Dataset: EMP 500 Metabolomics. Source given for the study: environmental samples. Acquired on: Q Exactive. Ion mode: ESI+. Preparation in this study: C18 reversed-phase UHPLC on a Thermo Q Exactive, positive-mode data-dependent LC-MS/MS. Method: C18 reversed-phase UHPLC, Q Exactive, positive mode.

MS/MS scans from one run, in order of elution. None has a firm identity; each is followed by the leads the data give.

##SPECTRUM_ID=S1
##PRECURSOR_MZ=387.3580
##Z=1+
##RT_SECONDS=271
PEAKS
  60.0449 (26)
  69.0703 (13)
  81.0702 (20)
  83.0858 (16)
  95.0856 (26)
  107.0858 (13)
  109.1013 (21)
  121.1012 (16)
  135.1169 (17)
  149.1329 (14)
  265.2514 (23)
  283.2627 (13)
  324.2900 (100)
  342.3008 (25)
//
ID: Precursor loses C2H7N to 342.3008. Tentative formulas, best first: C22H47N2O3+ (score 0.52, explains 90%). If right, neutral C22H46N2O3, [M+H]+. If C22H47N2O3+: assigned ions: 342.3008 C20H40NO3+, 324.2900 C20H38NO2+, 283.2627 C18H35O2+, 149.1329 C11H17+, 135.1169 C10H15+, 121.1012 C9H13+, 109.1013 C8H13+, 107.0858 C8H11+, 95.0856 C7H11+, 83.0858 C6H11+, 81.0702 C6H9+, 69.0703 C5H9+, 60.0449 C2H6NO+.

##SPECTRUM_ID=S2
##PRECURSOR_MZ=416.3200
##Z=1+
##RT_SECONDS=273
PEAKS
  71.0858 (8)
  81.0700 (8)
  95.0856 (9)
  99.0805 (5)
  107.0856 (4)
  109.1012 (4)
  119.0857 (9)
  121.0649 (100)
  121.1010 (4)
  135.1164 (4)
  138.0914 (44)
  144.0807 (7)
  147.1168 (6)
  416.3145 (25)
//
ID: Tentative formulas, best first: C23H46NO3S+ (score 0.81, explains 97%). If right, neutral C23H45NO3S, [M+H]+. If C23H46NO3S+: assigned ions: 147.1168 C11H15+, 144.0807 C10H10N+, 138.0914 C8H12NO+, 135.1164 C10H15+, 121.1010 C9H13+, 121.0649 C8H9O+, 119.0857 C9H11+, 109.1012 C8H13+, 107.0856 C8H11+, 99.0805 C6H11O+, 95.0856 C7H11+, 81.0700 C6H9+, 71.0858 C5H11+.

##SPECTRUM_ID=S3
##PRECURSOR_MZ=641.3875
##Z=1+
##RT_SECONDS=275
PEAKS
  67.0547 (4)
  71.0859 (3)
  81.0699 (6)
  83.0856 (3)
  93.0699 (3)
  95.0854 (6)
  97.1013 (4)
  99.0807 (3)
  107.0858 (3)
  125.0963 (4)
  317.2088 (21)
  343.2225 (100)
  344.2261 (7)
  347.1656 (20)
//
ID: By mass alone: 95.0854 C7H11+, 81.0699 C6H9+.
